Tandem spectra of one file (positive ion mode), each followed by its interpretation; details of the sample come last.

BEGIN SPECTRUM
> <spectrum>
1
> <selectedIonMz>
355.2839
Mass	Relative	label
337.271	236	C21H37O3+
263.236	1000	C18H31O+
245.224	453	C18H29+
189.161	246
179.179	135	C13H23+
175.147	329	C13H19+
163.147	286	C12H19+
161.129	442
151.147	178	C11H19+
149.131	189	C11H17+
147.114	203
135.115	205
133.099	489
131.003	129
123.117	317	C9H15+
121.100	325	C9H13+
119.086	220	C9H11+
109.101	423	C8H13+
107.086	319	C8H11+
105.070	355	C8H9+
95.084	750	C7H11+
93.068	280	C7H9+
END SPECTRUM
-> C21H39O4+; most likely C21H38O4 as [M+H]+. No structure assigned. Elutes at 617 s.

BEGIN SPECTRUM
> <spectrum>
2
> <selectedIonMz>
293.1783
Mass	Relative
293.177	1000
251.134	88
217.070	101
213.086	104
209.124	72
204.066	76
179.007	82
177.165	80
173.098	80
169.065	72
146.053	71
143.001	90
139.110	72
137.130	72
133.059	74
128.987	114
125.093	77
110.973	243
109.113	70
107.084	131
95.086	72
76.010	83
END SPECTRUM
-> Fragments with one fitting formula: 95.086 C7H11+. Elutes at 640 s.

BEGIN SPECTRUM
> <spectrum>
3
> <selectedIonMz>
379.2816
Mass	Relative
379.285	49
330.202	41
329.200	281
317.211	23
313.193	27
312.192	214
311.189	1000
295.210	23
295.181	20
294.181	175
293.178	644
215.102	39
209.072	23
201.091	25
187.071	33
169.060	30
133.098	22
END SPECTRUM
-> Best ion formula, uncertain: C23H39O4+. A better scan would help confirm this. Some main peaks are unassigned, so the spectrum may be mixed. Elutes at 640 s.

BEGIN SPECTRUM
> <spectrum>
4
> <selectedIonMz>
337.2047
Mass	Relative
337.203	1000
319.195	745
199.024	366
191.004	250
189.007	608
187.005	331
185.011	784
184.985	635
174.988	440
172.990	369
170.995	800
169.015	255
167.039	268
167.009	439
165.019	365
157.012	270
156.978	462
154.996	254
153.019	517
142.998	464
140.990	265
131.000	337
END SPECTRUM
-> Precursor loses H2O to 319.195. Elutes at 657 s.

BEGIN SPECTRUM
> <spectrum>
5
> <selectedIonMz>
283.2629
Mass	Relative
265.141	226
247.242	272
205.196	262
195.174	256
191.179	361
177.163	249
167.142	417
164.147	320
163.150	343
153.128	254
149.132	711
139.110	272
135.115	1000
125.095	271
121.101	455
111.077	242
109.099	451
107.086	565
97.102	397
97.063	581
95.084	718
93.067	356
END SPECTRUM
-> C18H35O2+; most likely C18H34O2 as [M+H]+. No structure assigned. Some main peaks are unassigned, so the spectrum may be mixed. Elutes at 692 s.

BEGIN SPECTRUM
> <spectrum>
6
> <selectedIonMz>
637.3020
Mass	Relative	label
637.308	383
632.043	118
593.575	136
583.236	158
582.246	462
581.241	1000	C19H38N6NaO13+
527.174	123
525.177	707	C15H30N6NaO13+
518.743	105
470.115	155
469.113	222	C11H22N6NaO13+
429.194	128
393.084	702
353.242	194
338.029	160
337.024	388
328.226	104
295.111	105
185.014	125
147.115	207
133.009	105
127.964	104
END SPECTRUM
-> Best ion formula, uncertain: C23H46N6NaO13+. Elutes at 706 s.
Candidates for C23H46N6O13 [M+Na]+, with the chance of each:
Neomycin, NCC1OC(OC2C(CO)OC(OC3C(O)C(N)CC(N)C3OC3OC(CN)C(O)C(O)C3N)C2O)C(N)C(O)C1O (21%)
other (79%)

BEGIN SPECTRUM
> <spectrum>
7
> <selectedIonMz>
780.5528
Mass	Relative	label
641.599	137
598.550	73
550.724	57
506.671	43
449.769	61
447.299	44	C27H44O3P+
445.769	47
431.721	46
416.763	47
351.995	51
335.339	49
318.851	46
281.869	48
269.093	57
256.081	51
204.087	49	C8H14NO5+
186.076	48
185.074	102
184.073	1000	C5H15NO4P+
176.109	48
146.979	74
107.964	46
END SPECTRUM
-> C44H79NO8P+; most likely C44H78NO8P as [M+H]+. No structure assigned. Likely class: Glycerophospholipids. Elutes at 781 s.

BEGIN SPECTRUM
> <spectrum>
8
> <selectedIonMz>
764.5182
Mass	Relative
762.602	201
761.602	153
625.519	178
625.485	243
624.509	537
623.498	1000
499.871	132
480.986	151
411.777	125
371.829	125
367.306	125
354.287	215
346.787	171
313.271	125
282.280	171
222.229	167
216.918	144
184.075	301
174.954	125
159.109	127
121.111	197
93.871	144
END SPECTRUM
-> Best ion formula, uncertain: C43H75NO8P+. Some main peaks are unassigned, so the spectrum may be mixed. Elutes at 785 s.

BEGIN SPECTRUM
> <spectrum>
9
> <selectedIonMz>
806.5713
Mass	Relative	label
806.575	111	C46H81NO8P+ precursor
803.482	66
749.488	86
711.491	50	C40H72O8P+
665.512	55
603.557	53
599.479	52	C35H68O5P+
566.732	58
541.108	56
521.162	51
465.852	51
447.796	49
389.322	55	C22H45O5+
285.870	50
270.866	49
195.004	65	C5H8O6P+
185.077	76
184.889	50
184.074	1000
146.983	150	C4H4O4P+
125.132	57	C9H17+
124.996	96
END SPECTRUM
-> C46H81NO8P+; most likely C46H80NO8P as [M+H]+. No structure assigned. Likely class: Glycerophospholipids. Elutes at 787 s.

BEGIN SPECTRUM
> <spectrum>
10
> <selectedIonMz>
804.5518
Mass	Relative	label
785.207	87
746.480	176	C43H71O8P+•
745.473	303	C43H70O8P+
694.396	84
624.515	81
622.484	176	C40H64NO4+
621.487	329
604.789	86
599.516	137
433.787	93
419.254	87
313.264	90
254.911	80
186.093	93
184.073	1000	C5H15NO4P+
152.096	96
146.982	394
146.939	91
131.083	80
125.000	101	C2H6O4P+
121.102	87
104.105	100
END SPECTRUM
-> Likely the lipid PC 38:7 (C46H78NO8P, [M+H]+). Elutes at 807 s.

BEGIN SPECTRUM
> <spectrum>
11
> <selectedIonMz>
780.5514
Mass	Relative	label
780.553	305	C44H79NO8P+ precursor
776.565	61
722.481	127	C41H71O8P+•
721.558	58
721.472	178	C41H70O8P+
598.481	170
597.484	278
575.510	59
508.379	59
475.989	63
408.907	57
388.306	74	C21H42NO5+
363.282	80
312.254	58	C18H34NO3+
185.073	92
184.178	60
184.073	1000	C5H15NO4P+
184.022	63
164.014	81
146.982	193
137.133	59	C10H17+
113.128	60
END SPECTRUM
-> C44H79NO8P+; most likely C44H78NO8P as [M+H]+. No structure assigned. Likely class: Glycerophospholipids. Elutes at 822 s.

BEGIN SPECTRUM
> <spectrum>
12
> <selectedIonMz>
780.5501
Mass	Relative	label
780.549	176	C44H79NO8P+ precursor
721.476	89	C41H70O8P+
638.558	69
637.559	92
599.501	148	C39H67O4+
598.486	122
597.476	165
575.498	167
497.285	63
490.249	70
478.328	107	C24H49NO6P+
466.244	82
393.300	83	C24H41O4+
386.281	92
306.991	79
243.948	71
218.918	134
200.946	67
192.903	63
184.073	1000	C5H15NO4P+
146.981	243
146.103	65
END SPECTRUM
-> C44H79NO8P+; most likely C44H78NO8P as [M+H]+. No structure assigned. Likely class: Glycerophospholipids. Elutes at 828 s.

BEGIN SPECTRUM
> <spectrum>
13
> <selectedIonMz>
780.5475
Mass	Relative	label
780.548	177	C44H79NO8P+ precursor
778.529	91
721.790	99
721.464	161
639.534	91	C42H71O4+
638.550	143
637.548	200
637.031	106
599.505	109
597.478	122
577.491	94	C33H70O5P+
576.485	120
575.491	138
573.814	93
425.295	94
385.273	93	C25H37O3+
354.288	98
304.822	91
190.904	93
184.073	1000	C5H15NO4P+
146.982	215
137.131	93	C10H17+
END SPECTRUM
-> Best ion formula, uncertain: C44H79NO8P+. Likely class: Glycerophospholipids. Elutes at 829 s.

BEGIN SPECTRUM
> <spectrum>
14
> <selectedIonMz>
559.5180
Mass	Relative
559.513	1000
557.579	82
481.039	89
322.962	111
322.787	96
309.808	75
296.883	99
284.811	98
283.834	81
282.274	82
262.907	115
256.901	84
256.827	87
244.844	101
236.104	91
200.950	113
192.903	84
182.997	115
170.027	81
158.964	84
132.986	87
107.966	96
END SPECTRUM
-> Best ion formula, uncertain: C34H68N2NaO2+. This ion alone may not settle the call. Elutes at 842 s.

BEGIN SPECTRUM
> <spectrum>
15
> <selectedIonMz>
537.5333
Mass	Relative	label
537.526	66
418.289	67
415.789	62
366.964	70
352.735	62
335.047	60
319.950	70
310.324	65
300.305	106
299.306	133	C18H39N2O+
284.295	65	C18H38NO+
283.282	300
282.321	96
282.277	1000	C18H36NO+
281.291	350
266.277	77
264.271	73
229.820	68
226.881	60
190.899	68
184.888	94
132.988	67
END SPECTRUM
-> Best ion formula, uncertain: C34H69N2O2+. Elutes at 843 s.
Candidates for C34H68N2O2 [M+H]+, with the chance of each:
N-[2-(hexadecanoylamino)ethyl]hexadecanamide, CCCCCCCCCCCCCCCC(=O)NCCNC(=O)CCCCCCCCCCCCCCC (34%)
other (66%)

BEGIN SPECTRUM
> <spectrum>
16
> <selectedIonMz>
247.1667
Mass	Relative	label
206.139	39
189.114	38
165.113	174	C8H13N4+
149.090	43
148.086	426	C8H10N3+
125.088	39
124.087	1000	C6H10N3+
107.059	101	C6H7N2+
END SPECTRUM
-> Best ion formula, uncertain: C12H19N6+. Elutes at 976 s.

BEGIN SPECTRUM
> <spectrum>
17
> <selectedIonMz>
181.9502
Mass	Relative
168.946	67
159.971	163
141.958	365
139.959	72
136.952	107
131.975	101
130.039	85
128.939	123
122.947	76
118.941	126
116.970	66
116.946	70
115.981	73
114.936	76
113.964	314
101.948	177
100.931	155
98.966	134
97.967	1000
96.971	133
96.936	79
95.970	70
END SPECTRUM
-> Reads as inorganic or metal-containing ion. Elutes at 1001 s.

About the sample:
Organism or sample type: Mus musculus
MS platform: maXis
Preparation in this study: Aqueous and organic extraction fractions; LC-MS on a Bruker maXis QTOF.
Extract: aqueous
Project: Mouse dataset
